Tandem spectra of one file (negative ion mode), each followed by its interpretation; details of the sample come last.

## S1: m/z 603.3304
603.332,15[C30H52O10P- (precursor)] 323.090,7[C12H20O8P-] 187.097,8[C9H15O4-] 152.996,12[C3H6O5P-] 125.097,23[C8H13O-] 78.959,100[O3P-]
-> Best ion formula, uncertain: C30H52O10P-.

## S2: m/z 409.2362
409.236,75[C19H38O7P- (precursor)] 255.234,3 171.007,3 152.996,100[C3H6O5P-] 96.970,3 78.959,27[O3P-]
-> Probably LPA 16:0, C19H39O7P, as [M-H]-. (p = 0.84).

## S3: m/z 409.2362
409.236,84[C19H38O7P- (precursor)] 255.233,2 171.007,3 152.996,100[C3H6O5P-] 96.970,3 78.959,27[O3P-]
-> Probably LPA 16:0, C19H39O7P, as [M-H]-. (p = 0.84).

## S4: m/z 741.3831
741.384,100[C34H62O15P- (precursor)] 485.143,1[C18H30O13P-] 255.233,6[C16H31O2-] 241.012,11[C6H10O8P-] 223.001,1[C6H8O7P-] 187.098,20[C9H15O4-] 152.996,3[C3H6O5P-] 125.097,17[C8H13O-] 96.969,2[H2O4P-] 78.959,9[O3P-]
-> Probably PI 25:1;O2, C34H63O15P, as [M-H]-. (p = 0.89).

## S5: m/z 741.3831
741.383,100[C34H62O15P- (precursor)] 255.233,8[C16H31O2-] 241.012,12[C6H10O8P-] 187.098,24[C9H15O4-] 152.996,4[C3H6O5P-] 125.097,19[C8H13O-] 96.970,2[H2O4P-] 78.959,9[O3P-]
-> Probably PI 25:1;O2, C34H63O15P, as [M-H]-. (p = 0.89).

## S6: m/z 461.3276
461.329,100[C28H45O5- (precursor)] 417.339,20[C27H45O3- loss of CO2] 399.329,2 159.066,5[C7H11O4-] 59.014,25[C2H3O2-]
-> Ion C28H45O5-, likely [M-H]- of C28H46O5; structure open. (p = 0.86).

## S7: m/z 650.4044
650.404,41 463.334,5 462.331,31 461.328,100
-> A weak lead: PE 27:1;O2, C32H62NO10P, [M-H]-. This scan alone may not settle the call. (p = 0.56).

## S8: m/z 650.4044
650.405,100[C32H61NO10P- (precursor)] 480.311,2[C23H47NO7P-] 366.132,6[C14H25NO8P-] 283.264,13[C18H35O2-] 230.140,2[C11H20NO4-] 196.038,5[C5H11NO5P-] 187.098,43[C9H15O4-] 140.012,4[C2H7NO4P-] 125.097,36[C8H13O-] 78.959,4[O3P-]
-> A weak lead: PE 27:1;O2, C32H62NO10P, [M-H]-. (p = 0.60).

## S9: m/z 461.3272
461.330,100[C28H45O5- (precursor)] 417.339,21[C27H45O3- loss of CO2] 159.066,6[C7H11O4-] 59.014,27[C2H3O2-]
-> Best ion formula, uncertain: C28H45O5-. (p = 0.78).

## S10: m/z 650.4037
650.403,100[C32H61NO10P- (precursor)] 563.336,34[C28H52O9P- loss of C4H9NO] 391.226,9[C19H36O6P-] 283.264,16[C18H35O2-] 255.233,41[C16H31O2-] 187.098,32[C9H15O4-] 171.103,16[C9H15O3-] 152.996,26[C3H6O5P-] 125.097,70[C8H13O-] 97.066,10[C6H9O-]
-> A weak lead: PE 27:1;O2, C32H62NO10P, [M-H]-. (p = 0.94).

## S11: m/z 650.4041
650.405,100[C32H61NO10P- (precursor)] 366.132,7[C14H25NO8P-] 283.264,14[C18H35O2-] 196.038,5[C5H11NO5P-] 187.098,49[C9H15O4-] 140.012,5[C2H7NO4P-] 125.097,42[C8H13O-] 78.959,4[O3P-]
-> A weak lead: PE 27:1;O2, C32H62NO10P, [M-H]-. (p = 0.60).

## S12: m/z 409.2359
409.236,75[C19H38O7P- (precursor)] 171.007,3 152.996,100[C3H6O5P-] 78.959,28[O3P-]
-> Probably LPA 16:0, C19H39O7P, as [M-H]-. (p = 0.84).

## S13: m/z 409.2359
409.236,72[C19H38O7P- (precursor)] 363.327,10 152.996,100[C3H6O5P-] 78.959,29[O3P-]
-> Probably LPA 16:0, C19H39O7P, as [M-H]-. (p = 0.78).

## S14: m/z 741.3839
741.385,100[C34H62O15P- (precursor)] 485.144,1[C18H30O13P-] 255.233,6[C16H31O2-] 241.012,10[C6H10O8P-] 223.001,1[C6H8O7P-] 187.098,19[C9H15O4-] 152.996,3[C3H6O5P-] 125.097,16[C8H13O-] 96.970,2[H2O4P-] 78.959,7[O3P-]
-> Probably PI 25:1;O2, C34H63O15P, as [M-H]-. (p = 0.89).

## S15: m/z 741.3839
741.384,100[C34H62O15P- (precursor)] 485.144,1[C18H30O13P-] 255.233,7[C16H31O2-] 241.012,12[C6H10O8P-] 223.002,1[C6H8O7P-] 187.098,22[C9H15O4-] 152.996,4[C3H6O5P-] 125.097,18[C8H13O-] 96.970,2[H2O4P-] 78.959,9[O3P-]
-> Probably PI 25:1;O2, C34H63O15P, as [M-H]-. (p = 0.89).

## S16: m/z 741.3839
741.384,100[C34H62O15P- (precursor)] 255.233,8[C16H31O2-] 241.012,11[C6H10O8P-] 187.098,21[C9H15O4-] 152.996,4[C3H6O5P-] 125.097,18[C8H13O-] 96.970,2[H2O4P-] 78.959,9[O3P-]
-> Probably PI 25:1;O2, C34H63O15P, as [M-H]-. (p = 0.89).

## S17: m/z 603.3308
603.331,100[C30H52O10P- (precursor)] 415.226,3 323.091,7[C12H20O8P-] 279.233,15[C18H31O2-] 255.233,3 187.098,12[C9H15O4-] 152.996,11[C3H6O5P-] 125.097,7[C8H13O-] 78.959,94[O3P-]
-> Best ion formula, uncertain: C30H52O10P-.

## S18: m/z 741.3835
741.384,100[C34H62O15P- (precursor)] 255.233,9[C16H31O2-] 241.012,15[C6H10O8P-] 187.098,28[C9H15O4-] 152.996,5[C3H6O5P-] 125.097,23[C8H13O-] 96.970,3[H2O4P-] 78.959,11[O3P-]
-> Probably PI 25:1;O2, C34H63O15P, as [M-H]-. (p = 0.89).

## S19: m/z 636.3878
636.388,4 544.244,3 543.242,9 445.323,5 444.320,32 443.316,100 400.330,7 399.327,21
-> No formula scored well. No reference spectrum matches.

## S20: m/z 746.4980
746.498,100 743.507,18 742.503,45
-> Ion formula C39H73NO10P-; adduct and structure open. This scan alone may not settle the call.

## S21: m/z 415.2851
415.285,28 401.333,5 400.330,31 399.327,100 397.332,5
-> Ion formula C26H39O4-; adduct and structure open. This scan alone may not settle the call. Much of the strong signal is not assigned to this ion.

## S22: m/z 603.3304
603.330,81[C30H52O10P- (precursor)] 415.225,3 323.090,4 279.233,20[C18H31O2-] 187.097,9[C9H15O4-] 152.996,12[C3H6O5P-] 125.097,5[C8H13O-] 78.959,100[O3P-]
-> Best ion formula, uncertain: C30H52O10P-.

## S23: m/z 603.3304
603.331,87[C30H52O10P- (precursor)] 323.090,11[C12H20O8P-] 279.233,8[C18H31O2-] 187.097,18[C9H15O4-] 152.996,12[C3H6O5P-] 125.097,12[C8H13O-] 78.959,100[O3P-]
-> Best ion formula, uncertain: C30H52O10P-.

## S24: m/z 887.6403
887.640,8[C56H87O8- (precursor)] 731.508,4 730.504,9 544.244,4 543.242,9 445.323,6 444.320,32 443.316,100[C28H43O4-] 400.330,7 399.327,22[C27H43O2-]
-> Best ion formula, uncertain: C56H87O8-. (p = 0.80).

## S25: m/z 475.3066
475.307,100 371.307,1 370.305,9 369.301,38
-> Ion formula C28H43O6-; adduct and structure open. This scan alone may not settle the call.

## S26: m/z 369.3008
369.301,100[C22H41O4- (precursor)] 351.291,6[C22H39O3- loss of H2O] 307.301,32[C21H39O- loss of CH2O3] 305.285,2[C21H37O- loss of CH2O2 + H2O]
-> Likely Docosanedioate, O=C(O)CCCCCCCCCCCCCCCCCCCCC(=O)O or a close isomer (C22H42O4, [M-H]-). Likely class: Fatty Acyls. (p = 0.75).
Possible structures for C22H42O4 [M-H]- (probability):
  Docosanedioate, O=C(O)CCCCCCCCCCCCCCCCCCCCC(=O)O, p=75%
  none of these, p=25%

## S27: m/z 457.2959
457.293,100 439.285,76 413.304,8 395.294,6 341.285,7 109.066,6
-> Losses from the precursor: H2O to 439.285. Small ions: 109.066 C7H9O-. No formula scored well. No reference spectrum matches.

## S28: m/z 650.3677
563.336,91[C28H52O9P- loss of C3H5NO2] 409.236,18[C19H38O7P-] 391.226,42[C19H36O6P-] 307.095,13[C12H20O7P-] 255.233,83[C16H31O2-] 187.098,12[C9H15O4-] 171.103,39[C9H15O3-] 152.996,57[C3H6O5P-] 125.097,19[C8H13O-] 78.959,100[O3P-]
-> Probably PS 25:1;O, C31H58NO11P, as [M-H]-. (p = 0.83).

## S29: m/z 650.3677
563.336,85[C28H52O9P- loss of C3H5NO2] 409.236,15[C19H38O7P-] 391.226,36[C19H36O6P-] 255.233,83[C16H31O2-] 197.119,14[C11H17O3-] 187.098,21[C9H15O4-] 171.103,38[C9H15O3-] 152.996,54[C3H6O5P-] 125.097,33[C8H13O-] 78.959,100[O3P-]
-> Probably PS 25:1;O, C31H58NO11P, as [M-H]-. (p = 0.83).

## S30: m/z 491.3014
429.301,100[C27H41O4- loss of CH2O3] 261.222,13[C18H29O-] 107.050,38[C7H7O-]
-> Best ion formula, uncertain: C28H43O7-. Likely class: Steroids and steroid derivatives. (p = 0.68).

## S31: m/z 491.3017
491.301,57[C28H43O7- (precursor)] 445.333,7 429.301,100[C27H41O4- loss of CH2O3] 367.300,6[C26H39O-] 261.222,12[C18H29O-] 107.050,13[C7H7O-]
-> Best ion formula, uncertain: C28H43O7-. Likely class: Steroids and steroid derivatives. (p = 0.68).

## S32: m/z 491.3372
429.301,100[C27H41O4- loss of C2H6O2] 261.223,11[C18H29O-] 107.050,34[C7H7O-]
-> Best ion formula, uncertain: C29H47O6-. (p = 0.56).

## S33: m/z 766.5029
766.507,82[C42H73NO9P- (precursor)] 279.233,100[C18H31O2-] 116.929,10 78.959,5[O3P-]
-> Ion C42H73NO9P-, likely [M-H]- of C42H74NO9P; structure open. (p = 0.72).

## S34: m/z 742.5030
742.506,62[C40H73NO9P- (precursor)] 281.249,6[C18H33O2-] 279.233,100[C18H31O2-] 255.233,40[C16H31O2-] 152.996,9[C3H6O5P-] 78.959,39[O3P-]
-> Ion C40H73NO9P-, likely [M-H]- of C40H74NO9P; structure open. Likely class: Glycerophospholipids. (p = 0.72).
Possible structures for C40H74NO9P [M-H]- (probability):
  CCCCCC=CCC=CCCCCCCCC(=O)OC(COC(=O)CCCCCCCCCCCCCCC)COP(=O)(O)OCCNC=O (in silico), p=6%
  CCCCCC=CCC=CCCCCCCCC(=O)OC(COC(=O)CCCCCCCCCCCCCCC)COP(=O)(O)OCC(N)C=O (in silico), p=3%
  none of these, p=91%
